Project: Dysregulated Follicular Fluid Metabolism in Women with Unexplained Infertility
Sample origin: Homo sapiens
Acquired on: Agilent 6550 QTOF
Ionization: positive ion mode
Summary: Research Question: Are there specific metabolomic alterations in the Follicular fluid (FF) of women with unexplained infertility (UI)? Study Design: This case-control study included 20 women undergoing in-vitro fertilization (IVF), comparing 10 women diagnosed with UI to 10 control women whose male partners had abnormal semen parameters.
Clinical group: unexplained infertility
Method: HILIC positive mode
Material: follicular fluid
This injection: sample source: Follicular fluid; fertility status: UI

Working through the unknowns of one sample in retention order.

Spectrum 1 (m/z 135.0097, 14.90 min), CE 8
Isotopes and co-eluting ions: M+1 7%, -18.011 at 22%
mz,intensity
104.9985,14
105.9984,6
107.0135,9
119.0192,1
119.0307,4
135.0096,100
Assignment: Neutral losses: CO to 107.0135, CH2O to 104.9985.

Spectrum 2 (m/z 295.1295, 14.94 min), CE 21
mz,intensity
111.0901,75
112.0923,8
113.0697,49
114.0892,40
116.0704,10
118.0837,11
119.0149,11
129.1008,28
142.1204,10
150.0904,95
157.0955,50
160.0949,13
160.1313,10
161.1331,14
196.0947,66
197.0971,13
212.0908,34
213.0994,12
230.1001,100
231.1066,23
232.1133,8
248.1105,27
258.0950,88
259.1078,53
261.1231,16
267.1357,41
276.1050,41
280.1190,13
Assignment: Neutral losses: 2 H2O to 259.1078. Low-mass fragments fit 160.1313 C8H18NO2+, 160.0949 C7H14NO3+, 157.0955 C7H13N2O2+, 129.1008 C6H13N2O+, 113.0697 C5H9N2O+, 111.0901 C6H11N2+.

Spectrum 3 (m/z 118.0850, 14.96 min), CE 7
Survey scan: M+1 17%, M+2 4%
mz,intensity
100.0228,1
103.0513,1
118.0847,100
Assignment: Best ion formula, uncertain: C5H12NO2+. A better scan would help confirm this.

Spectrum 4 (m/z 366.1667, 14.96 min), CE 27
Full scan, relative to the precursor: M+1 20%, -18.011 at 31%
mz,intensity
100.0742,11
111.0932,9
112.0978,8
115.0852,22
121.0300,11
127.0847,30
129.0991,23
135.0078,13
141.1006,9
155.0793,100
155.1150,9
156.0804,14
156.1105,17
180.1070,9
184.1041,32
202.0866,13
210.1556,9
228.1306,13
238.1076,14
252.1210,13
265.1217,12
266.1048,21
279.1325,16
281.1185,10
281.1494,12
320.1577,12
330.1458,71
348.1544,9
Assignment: Neutral losses: 2 H2O to 330.1458. Low-mass fragments fit 141.1006 C7H13N2O+, 115.0852 C5H11N2O+, 100.0742 C5H10NO+.

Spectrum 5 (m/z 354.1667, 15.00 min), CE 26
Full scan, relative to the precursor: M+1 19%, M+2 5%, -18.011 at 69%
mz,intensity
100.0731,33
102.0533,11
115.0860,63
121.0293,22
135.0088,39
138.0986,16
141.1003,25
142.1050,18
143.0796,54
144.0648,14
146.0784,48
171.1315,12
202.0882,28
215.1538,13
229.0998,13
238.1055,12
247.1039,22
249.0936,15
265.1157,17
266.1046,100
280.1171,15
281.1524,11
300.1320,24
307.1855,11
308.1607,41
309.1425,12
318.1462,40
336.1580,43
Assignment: Neutral losses: CH2O2 to 308.1607. Low-mass fragments fit 143.0796 C6H11N2O2+.

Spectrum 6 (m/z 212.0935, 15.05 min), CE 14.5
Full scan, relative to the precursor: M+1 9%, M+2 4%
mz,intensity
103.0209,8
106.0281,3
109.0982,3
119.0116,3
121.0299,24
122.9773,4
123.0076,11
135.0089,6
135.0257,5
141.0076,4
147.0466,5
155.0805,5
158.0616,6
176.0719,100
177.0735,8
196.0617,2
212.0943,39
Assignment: Candidate ion formulas, none certain: C7H18NO4S+ (score 0.39, explains 35%). Neutral losses: 2 H2O to 176.0719, C3H9NO2 to 121.0299.

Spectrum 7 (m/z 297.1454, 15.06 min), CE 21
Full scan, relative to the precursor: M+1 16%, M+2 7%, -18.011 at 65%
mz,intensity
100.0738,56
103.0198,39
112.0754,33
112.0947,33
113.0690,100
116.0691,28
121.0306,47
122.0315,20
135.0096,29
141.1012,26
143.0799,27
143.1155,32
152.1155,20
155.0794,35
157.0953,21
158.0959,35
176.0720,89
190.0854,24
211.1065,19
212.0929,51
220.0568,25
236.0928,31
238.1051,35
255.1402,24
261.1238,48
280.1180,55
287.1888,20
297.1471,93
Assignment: Neutral losses: NH3 to 280.1180, 2 H2O to 261.1238. Low-mass fragments fit 141.1012 C7H13N2O+, 116.0691 C5H10NO2+.

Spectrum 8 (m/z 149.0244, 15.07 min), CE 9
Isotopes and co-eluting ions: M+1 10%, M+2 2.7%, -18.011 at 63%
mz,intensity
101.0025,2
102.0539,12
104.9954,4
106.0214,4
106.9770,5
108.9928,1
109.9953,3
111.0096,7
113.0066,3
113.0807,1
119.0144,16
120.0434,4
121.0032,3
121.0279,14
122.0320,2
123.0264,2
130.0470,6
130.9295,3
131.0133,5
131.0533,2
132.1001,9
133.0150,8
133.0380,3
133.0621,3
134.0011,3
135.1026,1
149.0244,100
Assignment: Neutral losses: H2O to 131.0133, CH2O to 119.0144, C3H6 to 106.9770. Low-mass fragments fit 102.0539 C4H8NO2+.

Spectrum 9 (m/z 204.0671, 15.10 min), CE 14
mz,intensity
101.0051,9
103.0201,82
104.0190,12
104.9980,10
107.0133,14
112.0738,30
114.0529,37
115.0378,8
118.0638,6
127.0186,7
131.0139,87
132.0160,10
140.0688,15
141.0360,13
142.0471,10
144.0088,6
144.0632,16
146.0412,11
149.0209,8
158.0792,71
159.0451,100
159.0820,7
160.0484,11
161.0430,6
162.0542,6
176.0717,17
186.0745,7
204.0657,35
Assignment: Neutral losses: CO to 176.0717, CH3NO to 159.0451. Low-mass fragments fit 158.0792 C7H12NO3+, 140.0688 C7H10NO2+, 115.0378 C5H7O3+.

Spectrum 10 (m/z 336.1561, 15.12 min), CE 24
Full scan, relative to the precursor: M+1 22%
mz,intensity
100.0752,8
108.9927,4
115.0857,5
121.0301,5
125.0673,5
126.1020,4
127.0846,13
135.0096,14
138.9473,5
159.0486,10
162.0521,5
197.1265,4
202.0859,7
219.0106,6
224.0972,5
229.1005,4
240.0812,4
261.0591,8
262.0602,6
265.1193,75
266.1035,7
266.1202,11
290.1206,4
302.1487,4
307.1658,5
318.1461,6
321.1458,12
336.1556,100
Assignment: Candidate ion formulas, none certain: C13H26N3O5S+ (score 0.10, explains 33%). Low-mass fragments fit 115.0857 C5H11N2O+.

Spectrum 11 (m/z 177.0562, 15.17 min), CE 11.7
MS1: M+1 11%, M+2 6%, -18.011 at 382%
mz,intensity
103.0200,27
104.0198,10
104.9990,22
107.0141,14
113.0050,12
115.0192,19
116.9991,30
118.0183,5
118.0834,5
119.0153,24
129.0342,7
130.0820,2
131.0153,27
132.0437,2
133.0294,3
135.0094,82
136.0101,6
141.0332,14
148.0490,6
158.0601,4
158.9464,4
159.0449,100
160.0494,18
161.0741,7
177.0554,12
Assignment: Reads as aluminium adduct ion (AlC5H12NO4+).

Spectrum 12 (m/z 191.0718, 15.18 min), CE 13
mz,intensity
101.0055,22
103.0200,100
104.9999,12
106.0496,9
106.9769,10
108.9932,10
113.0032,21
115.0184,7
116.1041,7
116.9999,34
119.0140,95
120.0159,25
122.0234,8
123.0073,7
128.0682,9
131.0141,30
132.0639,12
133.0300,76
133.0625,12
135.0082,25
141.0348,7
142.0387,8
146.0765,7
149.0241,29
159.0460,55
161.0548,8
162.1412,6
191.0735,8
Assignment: Neutral losses: CH4O to 159.0460, C3H6 to 149.0241, C4H8 to 135.0082.

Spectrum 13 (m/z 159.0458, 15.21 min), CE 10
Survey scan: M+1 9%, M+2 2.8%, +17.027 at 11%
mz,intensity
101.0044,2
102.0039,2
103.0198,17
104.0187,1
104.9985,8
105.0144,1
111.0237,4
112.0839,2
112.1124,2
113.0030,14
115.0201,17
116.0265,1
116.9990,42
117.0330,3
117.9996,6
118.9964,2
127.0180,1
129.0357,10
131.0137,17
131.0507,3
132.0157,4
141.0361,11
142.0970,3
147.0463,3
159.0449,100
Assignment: Neutral losses: H2O to 141.0361, C2H4 to 131.0137, C3H6 to 116.9990, C2H6O to 113.0030.

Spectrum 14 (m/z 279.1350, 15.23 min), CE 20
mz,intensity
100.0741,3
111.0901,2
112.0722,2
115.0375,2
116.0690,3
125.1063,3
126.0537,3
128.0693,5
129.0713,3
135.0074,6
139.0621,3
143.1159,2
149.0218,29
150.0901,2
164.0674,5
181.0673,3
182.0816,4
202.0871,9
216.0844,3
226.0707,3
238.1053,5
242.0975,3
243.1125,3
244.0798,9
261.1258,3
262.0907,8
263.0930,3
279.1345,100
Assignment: Neutral losses: 2 H2O to 243.1125. Low-mass fragments fit 128.0693 C6H10NO2+, 125.1063 C7H13N2+, 116.0690 C5H10NO2+, 115.0375 C5H7O3+, 111.0901 C6H11N2+.

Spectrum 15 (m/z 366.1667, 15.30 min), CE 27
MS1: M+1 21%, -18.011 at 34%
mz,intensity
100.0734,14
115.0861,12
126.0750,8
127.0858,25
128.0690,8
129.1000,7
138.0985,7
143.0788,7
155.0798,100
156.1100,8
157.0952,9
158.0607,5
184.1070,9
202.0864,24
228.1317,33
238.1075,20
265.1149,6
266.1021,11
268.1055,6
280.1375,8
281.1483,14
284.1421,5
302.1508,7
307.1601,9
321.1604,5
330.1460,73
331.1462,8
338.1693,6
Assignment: Low-mass fragments fit 157.0952 C7H13N2O2+, 155.0798 C7H11N2O2+, 128.0690 C6H10NO2+, 127.0858 C6H11N2O+.

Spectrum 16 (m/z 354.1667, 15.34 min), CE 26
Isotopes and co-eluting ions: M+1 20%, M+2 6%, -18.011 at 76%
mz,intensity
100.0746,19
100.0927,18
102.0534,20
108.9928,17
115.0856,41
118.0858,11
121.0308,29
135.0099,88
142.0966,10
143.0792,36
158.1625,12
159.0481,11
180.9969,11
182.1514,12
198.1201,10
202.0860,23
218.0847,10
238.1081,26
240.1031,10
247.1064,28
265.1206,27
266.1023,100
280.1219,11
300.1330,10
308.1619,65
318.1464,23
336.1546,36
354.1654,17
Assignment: Neutral losses: H2O to 336.1546. Low-mass fragments fit 115.0856 C5H11N2O+, 100.0746 C5H10NO+.

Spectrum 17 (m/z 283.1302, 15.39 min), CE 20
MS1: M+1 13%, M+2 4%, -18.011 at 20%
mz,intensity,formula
100.0755,19,C5H10NO+ loss of C5H13NO4S
101.0701,21,C4H9N2O+ loss of C6H14O4S
102.0548,24,C4H8NO2+ loss of C6H15NO3S
103.0193,15,C4H7OS+ loss of C6H16N2O4
108.9951,9,C2H5O3S+ loss of C8H18N2O2
116.9967,9,
118.0836,13,
121.0301,55,C4H9O2S+ loss of C6H14N2O3
128.0689,16,C6H10NO2+ loss of C4H13NO3S
135.0103,48,C4H7O3S+ loss of C6H16N2O2
145.0948,31,C6H13N2O2+ loss of C4H10O3S
146.0805,37,C6H12NO3+ loss of C4H11NO2S
158.0609,14,C7H12NOS+ loss of C3H11NO4
159.0451,11,C7H11O2S+ loss of C3H12N2O3
168.0302,11,C4H10NO4S+ loss of C6H13NO
176.0706,19,
189.0602,10,
202.0859,8,
212.0922,20,C7H18NO4S+ loss of C3H5NO
219.1173,11,
229.0977,24,C10H17N2O2S+ loss of 3 H2O
230.0797,15,
238.1078,20,C9H20NO4S+ loss of CH3NO
247.1085,100,C10H19N2O3S+ loss of 2 H2O
255.1338,11,C9H23N2O4S+ loss of CO
265.1208,38,
266.1026,62,C10H20NO5S+ loss of NH3
283.1299,34,C10H23N2O5S+ (precursor)
Assignment: Likely formula C10H22N2O5S ([M+H]+, ion C10H23N2O5S+).

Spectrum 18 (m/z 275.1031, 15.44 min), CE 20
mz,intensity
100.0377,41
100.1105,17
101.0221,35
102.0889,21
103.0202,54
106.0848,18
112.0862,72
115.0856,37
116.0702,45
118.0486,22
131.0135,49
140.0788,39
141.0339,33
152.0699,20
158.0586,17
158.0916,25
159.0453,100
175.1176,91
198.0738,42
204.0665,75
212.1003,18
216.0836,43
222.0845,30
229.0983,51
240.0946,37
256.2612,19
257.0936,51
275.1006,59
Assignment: Neutral losses: CH2O2 to 229.0983. Low-mass fragments fit 118.0486 C4H8NO3+, 115.0856 C5H11N2O+, 106.0848 C4H12NO2+, 101.0221 C4H5O3+. The spectrum may be mixed.

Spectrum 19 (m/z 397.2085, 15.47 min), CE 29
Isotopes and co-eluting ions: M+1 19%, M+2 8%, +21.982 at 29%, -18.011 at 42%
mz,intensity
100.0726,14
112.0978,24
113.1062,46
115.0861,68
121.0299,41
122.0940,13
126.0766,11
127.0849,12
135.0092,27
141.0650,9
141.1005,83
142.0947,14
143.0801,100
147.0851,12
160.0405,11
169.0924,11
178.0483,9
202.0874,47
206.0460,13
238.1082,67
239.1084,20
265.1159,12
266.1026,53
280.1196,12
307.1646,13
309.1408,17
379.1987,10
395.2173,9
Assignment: Low-mass fragments fit 143.0801 C6H11N2O2+, 141.1005 C7H13N2O+, 127.0849 C6H11N2O+, 113.1062 C6H13N2+.
